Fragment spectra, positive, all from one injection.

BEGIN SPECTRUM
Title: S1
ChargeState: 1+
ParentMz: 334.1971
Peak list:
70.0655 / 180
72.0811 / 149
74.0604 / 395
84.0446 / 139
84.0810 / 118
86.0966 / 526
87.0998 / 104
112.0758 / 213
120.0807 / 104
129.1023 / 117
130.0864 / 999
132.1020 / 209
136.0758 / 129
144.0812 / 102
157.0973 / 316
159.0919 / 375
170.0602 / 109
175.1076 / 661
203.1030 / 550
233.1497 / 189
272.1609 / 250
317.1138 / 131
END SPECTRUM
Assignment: [M+H]+ of C14H27N3O6; a weak lead is Thr-Thr-Leu, CC(C)CC(NC(=O)C(NC(=O)C(N)C(C)O)C(C)O)C(=O)O or something close to it. Likely class: Polypeptides. (p = 0.51). Eluted at 0.9 min.
Possible structures for C14H27N3O6 [M+H]+ (probability): Thr-Thr-Leu, CC(C)CC(NC(=O)C(NC(=O)C(N)C(C)O)C(C)O)C(=O)O 0.15 | Thr-Thr-Ile, CCC(C)C(NC(=O)C(NC(=O)C(N)C(C)O)C(C)O)C(=O)O 0.11 | something else 0.74
Peaks: m/z 70.0655 C4H8N+ | m/z 72.0811 C4H10N+ | m/z 74.0604 C3H8NO+ | m/z 84.0446 C4H6NO+ | m/z 84.0810 C5H10N+ | m/z 86.0966 C5H12N+ | m/z 112.0758 C6H10NO+ | m/z 120.0807 C8H10N+ | m/z 130.0864 C6H12NO2+ | m/z 132.1020 C6H14NO2+ | m/z 136.0758 C8H10NO+ | m/z 144.0812 C10H10N+ | m/z 157.0973 C7H13N2O2+ | m/z 159.0919 C10H11N2+ | m/z 170.0602 C11H8NO+ | m/z 175.1076 C7H15N2O3+ | m/z 203.1030 C8H15N2O4+ | m/z 233.1497 C10H21N2O4+ | m/z 272.1609 C12H22N3O4+

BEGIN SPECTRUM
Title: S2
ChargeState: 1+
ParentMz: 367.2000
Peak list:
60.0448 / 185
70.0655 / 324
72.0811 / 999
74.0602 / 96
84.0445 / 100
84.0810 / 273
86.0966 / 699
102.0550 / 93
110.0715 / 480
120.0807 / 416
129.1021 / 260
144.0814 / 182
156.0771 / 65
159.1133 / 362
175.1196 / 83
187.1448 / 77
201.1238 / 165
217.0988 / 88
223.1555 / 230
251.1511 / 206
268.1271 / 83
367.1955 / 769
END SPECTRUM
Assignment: Low-mass fragments fit 159.1133 C7H15N2O2+, 156.0771 C6H10N3O2+, 144.0814 C10H10N+, 120.0807 C8H10N+, 110.0715 C5H8N3+, 102.0550 C4H8NO2+, 86.0966 C5H12N+, 84.0810 C5H10N+, 84.0445 C4H6NO+, 74.0602 C3H8NO+, 72.0811 C4H10N+, 70.0655 C4H8N+, 60.0448 C2H6NO+. Commonly read as 120.0807 (phenylalanine immonium), 110.0715 (histidine immonium), 86.0966 (leucine or isoleucine immonium), though other structures fit. Eluted at 0.9 min.

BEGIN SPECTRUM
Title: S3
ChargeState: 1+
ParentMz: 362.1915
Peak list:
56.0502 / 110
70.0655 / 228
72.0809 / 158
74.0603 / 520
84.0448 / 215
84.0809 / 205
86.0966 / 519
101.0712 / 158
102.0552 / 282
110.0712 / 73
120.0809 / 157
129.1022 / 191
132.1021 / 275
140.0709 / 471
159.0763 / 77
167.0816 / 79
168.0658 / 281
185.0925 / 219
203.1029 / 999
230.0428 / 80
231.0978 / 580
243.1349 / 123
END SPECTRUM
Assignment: [M+H]+ of C15H27N3O7; a weak lead is Thr-Glu-Ile, CCC(C)C(NC(=O)C(CCC(=O)O)NC(=O)C(N)C(C)O)C(=O)O or something close to it. Likely class: Polypeptides. (p = 0.51). Eluted at 0.9 min.
Possible structures for C15H27N3O7 [M+H]+ (probability): Thr-Glu-Leu, CC(C)CC(NC(=O)C(CCC(=O)O)NC(=O)C(N)C(C)O)C(=O)O 0.25 | Thr-Glu-Ile, CCC(C)C(NC(=O)C(CCC(=O)O)NC(=O)C(N)C(C)O)C(=O)O 0.09 | something else 0.66
Peaks: m/z 56.0502 C3H6N+ | m/z 70.0655 C4H8N+ | m/z 72.0809 C4H10N+ | m/z 74.0603 C3H8NO+ | m/z 84.0448 C4H6NO+ | m/z 84.0809 C5H10N+ | m/z 86.0966 C5H12N+ | m/z 101.0712 C4H9N2O+ | m/z 102.0552 C4H8NO2+ | m/z 110.0712 C5H8N3+ | m/z 120.0809 C8H10N+ | m/z 132.1021 C6H14NO2+ | m/z 140.0709 C7H10NO2+ | m/z 159.0763 C6H11N2O3+ | m/z 167.0816 C8H11N2O2+ | m/z 168.0658 C8H10NO3+ | m/z 185.0925 C8H13N2O3+ | m/z 203.1029 C8H15N2O4+ | m/z 231.0978 C9H15N2O5+ | m/z 243.1349 C11H19N2O4+

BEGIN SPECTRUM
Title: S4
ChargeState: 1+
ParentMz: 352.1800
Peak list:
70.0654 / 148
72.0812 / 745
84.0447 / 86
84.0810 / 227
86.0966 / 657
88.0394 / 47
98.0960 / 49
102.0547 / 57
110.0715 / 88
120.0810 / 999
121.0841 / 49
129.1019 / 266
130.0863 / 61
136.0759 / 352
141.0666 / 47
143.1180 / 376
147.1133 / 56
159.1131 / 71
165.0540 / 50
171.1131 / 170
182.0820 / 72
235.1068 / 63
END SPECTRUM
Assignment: Low-mass fragments fit 171.1131 C8H15N2O2+, 159.1131 C7H15N2O2+, 147.1133 C6H15N2O2+, 143.1180 C7H15N2O+, 136.0759 C8H10NO+, 130.0863 C6H12NO2+, 120.0810 C8H10N+, 110.0715 C5H8N3+, 102.0547 C4H8NO2+, 86.0966 C5H12N+, 84.0810 C5H10N+, 84.0447 C4H6NO+, 72.0812 C4H10N+, 70.0654 C4H8N+. Commonly read as 136.0759 (tyrosine immonium), 120.0810 (phenylalanine immonium), 86.0966 (leucine or isoleucine immonium), though other structures fit. Formula candidates: C16H26N5O2S+ 0.15. Eluted at 1.0 min.

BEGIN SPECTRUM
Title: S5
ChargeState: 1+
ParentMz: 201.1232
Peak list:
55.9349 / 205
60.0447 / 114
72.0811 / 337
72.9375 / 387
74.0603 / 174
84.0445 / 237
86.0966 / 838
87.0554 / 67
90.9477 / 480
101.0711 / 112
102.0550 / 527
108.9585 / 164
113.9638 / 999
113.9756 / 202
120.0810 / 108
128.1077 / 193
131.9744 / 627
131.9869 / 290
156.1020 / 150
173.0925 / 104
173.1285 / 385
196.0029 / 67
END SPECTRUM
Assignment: Best ion formula, uncertain: C9H17N2O3+. May be an in-source fragment. Some main peaks are unassigned, so the spectrum may be mixed. Eluted at 1.0 min.

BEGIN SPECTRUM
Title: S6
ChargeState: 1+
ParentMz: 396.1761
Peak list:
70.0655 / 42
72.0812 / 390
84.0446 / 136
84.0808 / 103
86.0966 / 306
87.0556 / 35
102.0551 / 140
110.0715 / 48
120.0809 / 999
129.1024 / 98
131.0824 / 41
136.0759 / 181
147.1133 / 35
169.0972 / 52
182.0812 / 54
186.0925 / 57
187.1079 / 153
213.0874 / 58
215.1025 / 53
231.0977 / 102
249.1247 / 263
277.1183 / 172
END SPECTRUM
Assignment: [M+H]+ of C18H25N3O7; a weak lead is Phe-Glu-Thr, CC(O)C(NC(=O)C(CCC(=O)O)NC(=O)C(N)Cc1ccccc1)C(=O)O or something close to it. (p = 0.52). Eluted at 1.0 min.
Possible structures for C18H25N3O7 [M+H]+ (probability): Phe-Glu-Thr, CC(O)C(NC(=O)C(CCC(=O)O)NC(=O)C(N)Cc1ccccc1)C(=O)O 0.40 | Glu-Phe-Thr, CC(O)C(NC(=O)C(Cc1ccccc1)NC(=O)C(N)CCC(=O)O)C(=O)O 0.20 | something else 0.40
Peaks: m/z 70.0655 C4H8N+ | m/z 72.0812 C4H10N+ | m/z 84.0446 C4H6NO+ | m/z 84.0808 C5H10N+ | m/z 86.0966 C5H12N+ | m/z 102.0551 C4H8NO2+ | m/z 110.0715 C5H8N3+ | m/z 120.0809 C8H10N+ | m/z 131.0824 C5H11N2O2+ | m/z 136.0759 C8H10NO+ | m/z 169.0972 C8H13N2O2+ | m/z 182.0812 C9H12NO3+ | m/z 186.0925 C12H12NO+ | m/z 187.1079 C8H15N2O3+ | m/z 213.0874 C9H13N2O4+ | m/z 215.1025 C9H15N2O4+ | m/z 231.0977 C9H15N2O5+ | m/z 277.1183 C14H17N2O4+

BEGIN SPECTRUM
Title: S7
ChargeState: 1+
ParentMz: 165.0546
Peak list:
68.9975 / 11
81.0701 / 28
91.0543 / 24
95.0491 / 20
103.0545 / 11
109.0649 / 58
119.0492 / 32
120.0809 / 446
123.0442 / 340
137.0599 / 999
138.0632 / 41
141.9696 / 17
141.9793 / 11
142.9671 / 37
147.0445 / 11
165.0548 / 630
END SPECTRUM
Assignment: Precursor loses CO to 137.0599, C2H2O to 123.0442. Low-mass fragments fit 123.0442 C7H7O2+, 109.0649 C7H9O+. Eluted at 1.0 min.

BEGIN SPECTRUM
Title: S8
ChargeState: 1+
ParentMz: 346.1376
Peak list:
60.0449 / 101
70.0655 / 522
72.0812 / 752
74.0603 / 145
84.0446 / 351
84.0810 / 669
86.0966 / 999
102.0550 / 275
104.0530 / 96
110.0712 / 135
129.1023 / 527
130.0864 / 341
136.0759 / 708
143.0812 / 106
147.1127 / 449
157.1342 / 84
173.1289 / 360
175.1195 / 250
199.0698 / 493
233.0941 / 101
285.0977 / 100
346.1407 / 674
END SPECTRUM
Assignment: Low-mass fragments fit 173.1289 C8H17N2O2+, 157.1342 C8H17N2O+, 147.1127 C6H15N2O2+, 143.0812 C6H11N2O2+, 136.0759 C8H10NO+, 130.0864 C6H12NO2+, 110.0712 C5H8N3+, 102.0550 C4H8NO2+, 86.0966 C5H12N+, 84.0810 C5H10N+, 84.0446 C4H6NO+, 74.0603 C3H8NO+, 72.0812 C4H10N+, 70.0655 C4H8N+, 60.0449 C2H6NO+. Commonly read as 136.0759 (tyrosine immonium), 86.0966 (leucine or isoleucine immonium), 84.0810 (lysine or pipecolate immonium), though other structures fit. Formula candidates: C15H21N3NaO5+ 0.10. Eluted at 1.0 min.

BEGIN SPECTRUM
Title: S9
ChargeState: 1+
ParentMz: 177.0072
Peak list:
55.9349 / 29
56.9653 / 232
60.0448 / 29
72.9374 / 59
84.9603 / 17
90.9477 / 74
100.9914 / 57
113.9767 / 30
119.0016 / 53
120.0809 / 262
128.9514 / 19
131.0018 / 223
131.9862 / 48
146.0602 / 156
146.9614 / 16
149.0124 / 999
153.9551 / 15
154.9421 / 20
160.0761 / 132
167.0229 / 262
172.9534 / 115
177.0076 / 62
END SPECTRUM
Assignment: Reads as metal adduct ion. (p = 0.88). Eluted at 1.0 min.

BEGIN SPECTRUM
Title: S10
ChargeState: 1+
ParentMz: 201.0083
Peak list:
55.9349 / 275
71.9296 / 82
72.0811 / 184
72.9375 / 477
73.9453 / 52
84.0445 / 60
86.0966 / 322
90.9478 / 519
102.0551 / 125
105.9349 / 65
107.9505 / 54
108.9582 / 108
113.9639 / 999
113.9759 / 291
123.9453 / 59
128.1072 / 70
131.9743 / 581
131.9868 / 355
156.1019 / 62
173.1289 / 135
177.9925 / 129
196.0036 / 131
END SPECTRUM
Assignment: Reads as inorganic or metal-containing ion. (p = 0.80). Eluted at 1.0 min.

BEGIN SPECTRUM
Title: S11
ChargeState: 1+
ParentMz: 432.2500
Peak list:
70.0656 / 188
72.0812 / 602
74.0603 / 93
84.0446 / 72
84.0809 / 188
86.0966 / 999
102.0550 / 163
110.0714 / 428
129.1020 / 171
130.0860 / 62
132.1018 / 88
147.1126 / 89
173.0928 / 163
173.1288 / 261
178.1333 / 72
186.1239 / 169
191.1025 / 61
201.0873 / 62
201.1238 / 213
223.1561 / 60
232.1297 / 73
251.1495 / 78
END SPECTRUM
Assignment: Formula candidates: C23H34N3O5+ 0.64. Top candidate: [M+H]+ of C23H33N3O5. If C23H34N3O5+: fragments: 232.1297 C9H18N3O4+, 201.1238 C9H17N2O3+, 201.0873 C8H13N2O4+, 191.1025 C7H15N2O4+, 186.1239 C8H16N3O2+, 178.1333 C10H16N3+, 173.1288 C8H17N2O2+, 173.0928 C7H13N2O3+, 147.1126 C6H15N2O2+, 132.1018 C6H14NO2+, 130.0860 C6H12NO2+, 110.0714 C5H8N3+, 102.0550 C4H8NO2+, 86.0966 C5H12N+, 84.0809 C5H10N+, 84.0446 C4H6NO+, 74.0603 C3H8NO+, 72.0812 C4H10N+, 70.0656 C4H8N+. Eluted at 1.1 min.

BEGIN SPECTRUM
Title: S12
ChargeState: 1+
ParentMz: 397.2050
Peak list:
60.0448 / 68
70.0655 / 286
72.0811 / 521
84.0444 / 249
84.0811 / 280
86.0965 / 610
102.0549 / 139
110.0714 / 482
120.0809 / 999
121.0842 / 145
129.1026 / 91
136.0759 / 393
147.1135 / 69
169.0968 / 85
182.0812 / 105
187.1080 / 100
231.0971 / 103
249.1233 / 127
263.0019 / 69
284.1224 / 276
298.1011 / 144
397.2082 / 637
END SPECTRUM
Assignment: Best ion formula, uncertain: C16H30N4NaO6+. A better scan would help confirm this. (p = 0.66). Eluted at 1.1 min.
Peaks: m/z 60.0448 C2H6NO+ | m/z 70.0655 C4H8N+ | m/z 72.0811 C4H10N+ | m/z 84.0444 C4H6NO+ | m/z 84.0811 C5H10N+ | m/z 86.0965 C5H12N+ | m/z 102.0549 C4H8NO2+ | m/z 110.0714 C5H8N3+ | m/z 120.0809 C8H10N+ | m/z 136.0759 C8H10NO+ | m/z 147.1135 C6H15N2O2+ | m/z 169.0968 C8H13N2O2+ | m/z 182.0812 C9H12NO3+ | m/z 187.1080 C8H15N2O3+ | m/z 231.0971 C9H15N2O5+ | m/z 249.1233 C13H17N2O3+ | m/z 284.1224 C10H19N3NaO5+ | m/z 298.1011 C10H17N3NaO6+ | m/z 397.2082 C16H30N4NaO6+ (precursor)

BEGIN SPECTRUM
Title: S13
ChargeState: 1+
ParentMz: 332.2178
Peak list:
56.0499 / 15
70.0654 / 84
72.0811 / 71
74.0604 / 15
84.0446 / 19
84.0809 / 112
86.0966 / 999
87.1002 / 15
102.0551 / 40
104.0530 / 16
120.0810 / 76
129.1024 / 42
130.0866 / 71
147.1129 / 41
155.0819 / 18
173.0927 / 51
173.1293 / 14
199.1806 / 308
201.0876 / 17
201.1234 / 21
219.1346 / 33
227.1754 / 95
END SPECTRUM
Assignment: [M+H]+ of C15H29N3O5; a weak lead is Leu-Ile-Ser, CCC(C)C(NC(=O)C(N)CC(C)C)C(=O)NC(CO)C(=O)O or something close to it. (p = 0.51). Eluted at 1.1 min.
Possible structures for C15H29N3O5 [M+H]+ (probability): Leu-Leu-Ser, CC(C)CC(N)C(=O)NC(CC(C)C)C(=O)NC(CO)C(=O)O 0.15 | Ile-Leu-Ser, CCC(C)C(N)C(=O)NC(CC(C)C)C(=O)NC(CO)C(=O)O 0.07 | Leu-Ile-Ser, CCC(C)C(NC(=O)C(N)CC(C)C)C(=O)NC(CO)C(=O)O 0.06 | something else 0.72
Peaks: m/z 70.0654 C4H8N+ | m/z 72.0811 C4H10N+ | m/z 84.0809 C5H10N+ | m/z 86.0966 C5H12N+ | m/z 102.0551 C4H8NO2+ | m/z 120.0810 C8H10N+ | m/z 130.0866 C6H12NO2+ | m/z 147.1129 C6H15N2O2+ | m/z 173.0927 C7H13N2O3+ | m/z 199.1806 C11H23N2O+ | m/z 227.1754 C12H23N2O2+

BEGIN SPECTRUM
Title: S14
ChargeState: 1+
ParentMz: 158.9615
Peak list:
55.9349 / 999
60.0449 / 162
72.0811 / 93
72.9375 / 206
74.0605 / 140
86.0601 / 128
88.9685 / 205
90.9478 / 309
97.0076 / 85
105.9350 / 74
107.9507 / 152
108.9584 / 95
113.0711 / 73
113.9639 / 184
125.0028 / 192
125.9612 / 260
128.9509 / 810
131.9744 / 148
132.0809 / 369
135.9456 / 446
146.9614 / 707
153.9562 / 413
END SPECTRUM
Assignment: Reads as inorganic or metal-containing ion. (p = 0.80). Eluted at 1.1 min.

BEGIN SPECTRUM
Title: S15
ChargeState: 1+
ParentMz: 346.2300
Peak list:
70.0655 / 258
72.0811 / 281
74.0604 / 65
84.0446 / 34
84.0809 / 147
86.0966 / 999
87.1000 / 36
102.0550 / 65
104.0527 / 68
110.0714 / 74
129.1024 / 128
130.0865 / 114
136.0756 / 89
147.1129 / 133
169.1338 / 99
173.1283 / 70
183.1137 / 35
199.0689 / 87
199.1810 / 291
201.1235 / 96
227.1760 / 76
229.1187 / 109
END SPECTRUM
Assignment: Low-mass fragments fit 147.1129 C6H15N2O2+, 136.0756 C8H10NO+, 130.0865 C6H12NO2+, 110.0714 C5H8N3+, 102.0550 C4H8NO2+, 86.0966 C5H12N+, 84.0809 C5H10N+, 74.0604 C3H8NO+, 72.0811 C4H10N+, 70.0655 C4H8N+. Commonly read as 86.0966 (leucine or isoleucine immonium), 70.0655 (proline immonium), though other structures fit. Eluted at 1.1 min.

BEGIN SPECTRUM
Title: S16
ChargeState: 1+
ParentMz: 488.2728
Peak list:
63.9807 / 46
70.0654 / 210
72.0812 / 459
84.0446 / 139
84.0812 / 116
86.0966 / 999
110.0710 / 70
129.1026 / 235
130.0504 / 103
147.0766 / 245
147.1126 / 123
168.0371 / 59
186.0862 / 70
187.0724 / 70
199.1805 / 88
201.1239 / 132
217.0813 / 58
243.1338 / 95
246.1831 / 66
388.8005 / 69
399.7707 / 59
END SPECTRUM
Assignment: Best ion formula, uncertain: C21H38N5O8+. (p = 0.68). Eluted at 1.2 min.
Peaks: m/z 70.0654 C4H8N+ | m/z 72.0812 C4H10N+ | m/z 84.0446 C4H6NO+ | m/z 84.0812 C5H10N+ | m/z 86.0966 C5H12N+ | m/z 110.0710 C5H8N3+ | m/z 130.0504 C5H8NO3+ | m/z 147.0766 C5H11N2O3+ | m/z 147.1126 C6H15N2O2+ | m/z 187.0724 C7H11N2O4+ | m/z 199.1805 C11H23N2O+ | m/z 201.1239 C9H17N2O3+ | m/z 217.0813 C8H13N2O5+ | m/z 243.1338 C11H19N2O4+

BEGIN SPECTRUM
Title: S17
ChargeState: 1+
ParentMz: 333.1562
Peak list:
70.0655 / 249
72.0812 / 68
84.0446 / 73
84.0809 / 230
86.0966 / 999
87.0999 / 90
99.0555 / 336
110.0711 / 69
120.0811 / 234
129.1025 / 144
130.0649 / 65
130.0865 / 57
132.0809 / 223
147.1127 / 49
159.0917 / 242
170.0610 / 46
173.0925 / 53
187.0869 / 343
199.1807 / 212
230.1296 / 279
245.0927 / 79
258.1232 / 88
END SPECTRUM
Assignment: Likely CC(N)C(=O)NC(Cc1c[nH]c2ccccc12)C(=O)NCC(=O)O or a close isomer (C16H20N4O4, [M+H]+). (p = 0.73). Eluted at 1.2 min.
Possible structures for C16H20N4O4 [M+H]+ (probability): CC(N)C(=O)NC(Cc1c[nH]c2ccccc12)C(=O)NCC(=O)O 0.73 | something else 0.27
Peaks: m/z 70.0655 C4H8N+ | m/z 72.0812 C4H10N+ | m/z 84.0446 C4H6NO+ | m/z 84.0809 C5H10N+ | m/z 86.0966 C5H12N+ | m/z 99.0555 C4H7N2O+ | m/z 110.0711 C5H8N3+ | m/z 120.0811 C8H10N+ | m/z 130.0649 C9H8N+ | m/z 130.0865 C6H12NO2+ | m/z 132.0809 C9H10N+ | m/z 147.1127 C6H15N2O2+ | m/z 159.0917 C10H11N2+ | m/z 170.0610 C11H8NO+ | m/z 173.0925 C7H13N2O3+ | m/z 187.0869 C11H11N2O+ | m/z 230.1296 C13H16N3O+ | m/z 245.0927 C13H13N2O3+ | m/z 258.1232 C14H16N3O2+

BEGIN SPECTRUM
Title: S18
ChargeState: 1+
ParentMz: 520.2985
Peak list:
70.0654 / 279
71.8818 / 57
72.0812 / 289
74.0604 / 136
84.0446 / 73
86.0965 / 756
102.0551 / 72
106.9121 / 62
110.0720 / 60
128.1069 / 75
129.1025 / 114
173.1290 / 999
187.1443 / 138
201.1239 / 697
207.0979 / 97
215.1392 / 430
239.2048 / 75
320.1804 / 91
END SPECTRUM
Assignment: C22H42N5O9+; most likely C22H41N5O9 as [M+H]+. No structure assigned. (p = 0.82). Eluted at 1.2 min.
Peaks: m/z 70.0654 C4H8N+ | m/z 72.0812 C4H10N+ | m/z 74.0604 C3H8NO+ | m/z 84.0446 C4H6NO+ | m/z 86.0965 C5H12N+ | m/z 102.0551 C4H8NO2+ | m/z 110.0720 C5H8N3+ | m/z 128.1069 C7H14NO+ | m/z 173.1290 C8H17N2O2+ | m/z 187.1443 C9H19N2O2+ | m/z 201.1239 C9H17N2O3+ | m/z 207.0979 C7H15N2O5+ | m/z 215.1392 C10H19N2O3+

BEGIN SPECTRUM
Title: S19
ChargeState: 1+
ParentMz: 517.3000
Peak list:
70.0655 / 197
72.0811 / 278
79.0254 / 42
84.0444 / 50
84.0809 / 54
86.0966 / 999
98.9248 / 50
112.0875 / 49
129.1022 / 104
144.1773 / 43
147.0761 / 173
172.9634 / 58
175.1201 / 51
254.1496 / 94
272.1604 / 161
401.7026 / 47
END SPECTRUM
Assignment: Best ion formula, uncertain: C22H41N6O8+. Likely class: Carboxylic acids and derivatives. (p = 0.73). Eluted at 1.3 min.
Peaks: m/z 70.0655 C4H8N+ | m/z 72.0811 C4H10N+ | m/z 84.0444 C4H6NO+ | m/z 84.0809 C5H10N+ | m/z 86.0966 C5H12N+ | m/z 112.0875 C5H10N3+ | m/z 147.0761 C5H11N2O3+ | m/z 254.1496 C12H20N3O3+ | m/z 272.1604 C12H22N3O4+

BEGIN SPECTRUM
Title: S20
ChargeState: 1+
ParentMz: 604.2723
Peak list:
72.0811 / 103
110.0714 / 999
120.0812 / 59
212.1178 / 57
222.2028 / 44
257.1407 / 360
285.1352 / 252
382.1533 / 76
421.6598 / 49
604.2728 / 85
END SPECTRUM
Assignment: Best ion formula, uncertain: C27H38N7O9+. (p = 0.67). Eluted at 1.4 min.
Peaks: m/z 72.0811 C4H10N+ | m/z 110.0714 C5H8N3+ | m/z 120.0812 C8H10N+ | m/z 212.1178 C13H14N3+ | m/z 257.1407 C14H17N4O+ | m/z 285.1352 C15H17N4O2+ | m/z 604.2728 C27H38N7O9+ (precursor)

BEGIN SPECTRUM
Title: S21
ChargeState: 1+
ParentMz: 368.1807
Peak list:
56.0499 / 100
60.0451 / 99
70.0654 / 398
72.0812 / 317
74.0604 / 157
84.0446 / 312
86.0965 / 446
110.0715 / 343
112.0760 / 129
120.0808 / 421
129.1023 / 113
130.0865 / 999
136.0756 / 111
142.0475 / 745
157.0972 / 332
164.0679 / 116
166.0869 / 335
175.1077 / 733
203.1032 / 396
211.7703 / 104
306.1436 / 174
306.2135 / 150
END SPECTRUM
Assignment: [M+H]+ of C17H25N3O6; a weak lead is Thr-Thr-Phe, CC(O)C(N)C(=O)NC(C(=O)NC(Cc1ccccc1)C(=O)O)C(C)O or something close to it. Likely class: Polypeptides. (p = 0.67). Eluted at 1.4 min.
Possible structures for C17H25N3O6 [M+H]+ (probability): Thr-Thr-Phe, CC(O)C(N)C(=O)NC(C(=O)NC(Cc1ccccc1)C(=O)O)C(C)O 0.67 | something else 0.33
Peaks: m/z 56.0499 C3H6N+ | m/z 60.0451 C2H6NO+ | m/z 70.0654 C4H8N+ | m/z 72.0812 C4H10N+ | m/z 74.0604 C3H8NO+ | m/z 84.0446 C4H6NO+ | m/z 86.0965 C5H12N+ | m/z 110.0715 C5H8N3+ | m/z 112.0760 C6H10NO+ | m/z 120.0808 C8H10N+ | m/z 130.0865 C6H12NO2+ | m/z 136.0756 C8H10NO+ | m/z 157.0972 C7H13N2O2+ | m/z 166.0869 C9H12NO2+ | m/z 175.1077 C7H15N2O3+ | m/z 203.1032 C8H15N2O4+

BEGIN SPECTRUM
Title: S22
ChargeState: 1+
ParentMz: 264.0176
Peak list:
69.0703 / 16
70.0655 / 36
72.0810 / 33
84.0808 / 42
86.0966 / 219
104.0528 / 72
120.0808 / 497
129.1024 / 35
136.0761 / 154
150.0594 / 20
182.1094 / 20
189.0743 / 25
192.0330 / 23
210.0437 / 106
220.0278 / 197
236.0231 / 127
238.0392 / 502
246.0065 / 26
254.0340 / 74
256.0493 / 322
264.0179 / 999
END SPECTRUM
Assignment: Precursor loses CO to 236.0231, CO2 to 220.0278. Low-mass fragments fit 70.0655 C4H8N+. Eluted at 1.4 min.

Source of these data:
Organism or sample type: Mus musculus
Instrument: Q Exactive
Extract: methanol-water (1:1)
Method: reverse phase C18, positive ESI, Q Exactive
Material: caecum
Title: ABX 3D Mouse Plates 1-16
